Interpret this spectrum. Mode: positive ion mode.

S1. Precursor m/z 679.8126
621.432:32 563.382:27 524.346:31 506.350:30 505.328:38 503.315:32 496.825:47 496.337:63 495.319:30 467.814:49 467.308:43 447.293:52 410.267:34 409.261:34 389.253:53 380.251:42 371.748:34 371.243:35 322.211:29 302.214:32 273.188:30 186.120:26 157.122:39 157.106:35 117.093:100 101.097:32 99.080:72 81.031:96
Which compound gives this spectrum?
Fragments with one fitting formula: 157.122 C9H17O2+, 99.080 C6H11O+. RT 514 s.

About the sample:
Species: Homo sapiens
Mass spectrometer: maXis
Study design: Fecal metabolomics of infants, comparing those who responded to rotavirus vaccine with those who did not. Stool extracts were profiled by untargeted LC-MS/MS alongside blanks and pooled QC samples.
Sample metadata: material: stool; cesarean delivery: Yes; treatment: antibiotic use: <6 months; extract: 90% ethanol; clinical group: rotavirus vaccine responder
Data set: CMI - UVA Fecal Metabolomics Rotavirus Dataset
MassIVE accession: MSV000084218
